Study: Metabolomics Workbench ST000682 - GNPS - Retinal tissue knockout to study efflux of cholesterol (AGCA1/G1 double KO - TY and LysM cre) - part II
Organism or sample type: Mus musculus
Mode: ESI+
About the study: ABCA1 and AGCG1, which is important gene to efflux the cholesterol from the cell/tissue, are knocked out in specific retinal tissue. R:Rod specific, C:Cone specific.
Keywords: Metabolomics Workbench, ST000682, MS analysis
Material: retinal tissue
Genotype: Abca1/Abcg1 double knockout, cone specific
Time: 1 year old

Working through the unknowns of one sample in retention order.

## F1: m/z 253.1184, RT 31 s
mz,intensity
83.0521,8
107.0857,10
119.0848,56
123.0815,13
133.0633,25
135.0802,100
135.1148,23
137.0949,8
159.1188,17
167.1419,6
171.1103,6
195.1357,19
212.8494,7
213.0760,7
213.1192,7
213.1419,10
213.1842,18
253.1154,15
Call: Tentative composition C12H17N2O4+. This spectrum alone may not be enough to confirm it. Confidence 0.61.
Fragment ions: 135.0802 C9H11O+; 123.0815 C8H11O+; 119.0848 C9H11+; 107.0857 C8H11+

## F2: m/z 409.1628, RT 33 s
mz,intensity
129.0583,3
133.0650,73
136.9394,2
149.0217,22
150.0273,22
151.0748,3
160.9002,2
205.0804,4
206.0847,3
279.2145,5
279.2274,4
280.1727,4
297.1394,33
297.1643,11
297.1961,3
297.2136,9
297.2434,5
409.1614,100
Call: Tentative composition C22H26NaO6+. Confidence 0.54.
Fragment ions: 409.1614 precursor; 149.0217 C6H6NaO3+; 133.0650 C9H9O+
Candidates for C22H26O6 [M+Na]+, with the chance of each: CC(C)(CCC(C)(C)OOC(=O)c1ccccc1)OOC(=O)c1ccccc1 (0.14); none of these (0.86)

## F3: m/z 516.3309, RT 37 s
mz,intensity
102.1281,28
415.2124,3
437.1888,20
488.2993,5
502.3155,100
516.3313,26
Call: Tentative formulas, best first: C30H46NO6+ (82% of fragment height). Under C30H46NO6+: main product ions: 502.3155 C29H44NO6+, 488.2993 C28H42NO6+, 102.1281 C6H16N+.

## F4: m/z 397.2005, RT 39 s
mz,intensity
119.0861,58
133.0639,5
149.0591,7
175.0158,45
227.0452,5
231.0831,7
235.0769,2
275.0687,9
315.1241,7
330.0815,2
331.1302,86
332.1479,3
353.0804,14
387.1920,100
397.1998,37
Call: Tentative composition C24H29O5+. This scan alone may not settle the call.

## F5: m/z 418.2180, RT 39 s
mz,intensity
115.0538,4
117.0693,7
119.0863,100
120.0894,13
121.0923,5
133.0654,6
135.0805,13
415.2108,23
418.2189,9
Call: Tentative formulas, best first: C18H32N3O8+ (79% of fragment height). Low-mass fragments fit 119.0863 C9H11+, 117.0693 C9H9+.

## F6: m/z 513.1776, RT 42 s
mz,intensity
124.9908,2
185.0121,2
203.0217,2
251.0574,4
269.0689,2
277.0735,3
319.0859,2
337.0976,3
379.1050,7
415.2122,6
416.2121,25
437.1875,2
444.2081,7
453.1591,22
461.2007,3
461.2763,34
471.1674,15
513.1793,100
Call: Neutral losses: C2H2O to 471.1674, C2H4O2 to 453.1591.

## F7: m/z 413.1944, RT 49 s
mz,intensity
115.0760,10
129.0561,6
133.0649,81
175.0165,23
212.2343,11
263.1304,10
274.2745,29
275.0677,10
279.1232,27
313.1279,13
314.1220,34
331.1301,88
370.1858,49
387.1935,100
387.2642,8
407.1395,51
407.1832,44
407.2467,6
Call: Low-mass fragments fit 115.0760 C6H11O2+.

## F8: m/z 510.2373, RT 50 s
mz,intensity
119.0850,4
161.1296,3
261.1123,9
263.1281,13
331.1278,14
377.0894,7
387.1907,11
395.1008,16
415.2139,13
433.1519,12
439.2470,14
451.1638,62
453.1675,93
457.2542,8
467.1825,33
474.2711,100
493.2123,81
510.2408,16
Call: Neutral losses: NH3 to 493.2123, C3H9N to 451.1638.

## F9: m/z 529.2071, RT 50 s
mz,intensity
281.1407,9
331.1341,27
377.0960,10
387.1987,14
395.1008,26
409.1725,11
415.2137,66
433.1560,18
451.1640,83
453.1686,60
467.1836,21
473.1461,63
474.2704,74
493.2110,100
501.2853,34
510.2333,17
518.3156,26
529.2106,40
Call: Neutral losses: C4H8 to 473.1461.

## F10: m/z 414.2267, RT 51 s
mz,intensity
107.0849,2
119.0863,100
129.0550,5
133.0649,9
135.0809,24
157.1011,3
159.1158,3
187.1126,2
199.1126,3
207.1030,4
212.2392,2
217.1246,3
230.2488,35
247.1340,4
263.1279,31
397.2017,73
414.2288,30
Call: Ion C24H32NO5+, likely [M+NH4]+ of C24H28O5; structure open. Confidence 0.87.
Fragment ions: 414.2288 precursor; 397.2017 C24H29O5+; 263.1279 C15H19O4+; 135.0809 C9H11O+; 133.0649 C9H9O+; 129.0550 C6H9O3+; 119.0863 C9H11+

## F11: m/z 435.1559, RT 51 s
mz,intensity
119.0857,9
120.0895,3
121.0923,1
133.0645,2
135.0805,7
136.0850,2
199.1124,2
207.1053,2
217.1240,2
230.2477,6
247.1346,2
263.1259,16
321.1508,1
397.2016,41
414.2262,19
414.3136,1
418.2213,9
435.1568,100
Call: Tentative composition C24H28KO5+. This ion alone may not settle the call.

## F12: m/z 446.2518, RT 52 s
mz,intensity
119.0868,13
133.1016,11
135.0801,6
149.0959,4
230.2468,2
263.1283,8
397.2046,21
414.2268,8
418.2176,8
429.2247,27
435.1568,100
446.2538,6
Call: Neutral losses: NH3 to 429.2247. Low-mass fragments fit 133.1016 C10H13+.

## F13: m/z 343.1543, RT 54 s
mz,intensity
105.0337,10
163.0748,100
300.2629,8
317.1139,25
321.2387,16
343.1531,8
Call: Tentative formulas, best first: C20H23O5+ (37% of fragment height).

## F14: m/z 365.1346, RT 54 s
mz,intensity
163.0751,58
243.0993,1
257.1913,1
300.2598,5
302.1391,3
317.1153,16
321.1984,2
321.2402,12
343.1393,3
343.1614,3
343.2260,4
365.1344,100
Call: Tentative formulas, best first: C17H21N2O7+ (38% of fragment height).

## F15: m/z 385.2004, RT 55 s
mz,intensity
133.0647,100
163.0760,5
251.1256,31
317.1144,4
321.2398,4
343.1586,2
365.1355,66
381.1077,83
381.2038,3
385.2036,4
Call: Tentative composition C23H29O5+. Some main peaks are unassigned, so the spectrum may be mixed.

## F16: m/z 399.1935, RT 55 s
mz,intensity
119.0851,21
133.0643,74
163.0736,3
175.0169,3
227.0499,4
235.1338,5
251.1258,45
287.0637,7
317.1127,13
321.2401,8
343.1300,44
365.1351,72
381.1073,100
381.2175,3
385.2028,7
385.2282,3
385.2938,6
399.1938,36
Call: Neutral losses: C4H8 to 343.1300. Low-mass fragments fit 119.0851 C9H11+.

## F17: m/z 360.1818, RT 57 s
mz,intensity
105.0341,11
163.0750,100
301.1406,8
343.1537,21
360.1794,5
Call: [M+NH4]+ of C20H22O5; a weak lead is Di(propylene glycol) dibenzoate, CC(COCC(C)OC(=O)c1ccccc1)OC(=O)c1ccccc1 or something close to it. Confidence 0.58.
Fragment ions: 360.1794 precursor; 343.1537 C20H23O5+; 163.0750 C10H11O2+; 105.0341 C7H5O+
Candidates for C20H22O5 [M+NH4]+, with the chance of each: Di(propylene glycol) dibenzoate, CC(COCC(C)OC(=O)c1ccccc1)OC(=O)c1ccccc1 (0.40); 3-(3-benzoyloxypropoxy)propyl benzoate, O=C(OCCCOCCCOC(=O)c1ccccc1)c1ccccc1 (0.08); 2-(2-benzoyloxypropoxy)propyl benzoate, CC(COC(=O)c1ccccc1)OCC(C)OC(=O)c1ccccc1 (0.04); 2-(1-benzoyloxypropan-2-yloxy)propyl benzoate, CC(COC(=O)c1ccccc1)OC(C)COC(=O)c1ccccc1 (0.03); none of these (0.45)

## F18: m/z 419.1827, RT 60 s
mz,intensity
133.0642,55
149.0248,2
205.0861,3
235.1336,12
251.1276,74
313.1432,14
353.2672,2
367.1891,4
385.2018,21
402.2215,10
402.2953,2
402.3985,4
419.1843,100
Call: Tentative composition C24H28NaO5+. This ion alone may not settle the call. Confidence 0.73.
Fragment ions: 419.1843 precursor; 313.1432 C19H21O4+; 251.1276 C14H19O4+; 235.1336 C14H19O3+; 133.0642 C9H9O+

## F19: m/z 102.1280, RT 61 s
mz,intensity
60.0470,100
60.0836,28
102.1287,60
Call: Tentative composition C6H16N+. Some main peaks are unassigned, so the spectrum may be mixed.

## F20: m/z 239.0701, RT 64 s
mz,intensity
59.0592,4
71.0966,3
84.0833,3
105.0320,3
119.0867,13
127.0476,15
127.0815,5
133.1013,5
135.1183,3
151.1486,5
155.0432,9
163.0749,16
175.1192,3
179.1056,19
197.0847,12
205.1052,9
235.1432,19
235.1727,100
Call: Tentative composition C15H11O3+. This spectrum alone may not be enough to confirm it. Some main peaks are unassigned, so the spectrum may be mixed.

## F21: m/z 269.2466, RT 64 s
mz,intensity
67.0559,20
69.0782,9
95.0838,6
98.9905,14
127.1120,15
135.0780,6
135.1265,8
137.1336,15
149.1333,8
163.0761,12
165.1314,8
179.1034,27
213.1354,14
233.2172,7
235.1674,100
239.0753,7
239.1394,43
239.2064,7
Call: Low-mass fragments fit 127.1120 C8H15O+.

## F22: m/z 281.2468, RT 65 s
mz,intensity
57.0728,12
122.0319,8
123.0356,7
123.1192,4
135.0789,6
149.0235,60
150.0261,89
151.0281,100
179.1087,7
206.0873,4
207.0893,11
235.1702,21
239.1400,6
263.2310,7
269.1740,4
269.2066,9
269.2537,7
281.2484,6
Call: Tentative composition C18H33O2+. This spectrum alone may not be enough to confirm it. Some main peaks are unassigned, so the spectrum may be mixed.

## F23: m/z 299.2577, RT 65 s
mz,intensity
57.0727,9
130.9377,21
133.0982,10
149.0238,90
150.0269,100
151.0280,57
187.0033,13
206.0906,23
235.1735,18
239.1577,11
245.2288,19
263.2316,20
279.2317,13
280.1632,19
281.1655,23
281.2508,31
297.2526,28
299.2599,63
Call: The ion is C18H35O3+. This ion alone may not settle the call. Some main peaks are unassigned, so the spectrum may be mixed.

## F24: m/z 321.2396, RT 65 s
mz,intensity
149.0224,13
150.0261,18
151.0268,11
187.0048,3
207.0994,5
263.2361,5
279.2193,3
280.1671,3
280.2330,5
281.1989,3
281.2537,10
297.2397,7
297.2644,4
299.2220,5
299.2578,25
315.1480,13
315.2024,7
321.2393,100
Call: The ion is C18H34NaO3+. This ion alone may not settle the call.

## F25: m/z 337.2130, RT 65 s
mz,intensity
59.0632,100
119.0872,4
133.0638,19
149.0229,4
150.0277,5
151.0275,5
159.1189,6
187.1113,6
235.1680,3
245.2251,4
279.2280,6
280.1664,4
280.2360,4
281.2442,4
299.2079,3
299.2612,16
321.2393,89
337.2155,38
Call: Tentative composition C18H34KO3+. This ion alone may not settle the call. Some main peaks are unassigned, so the spectrum may be mixed.
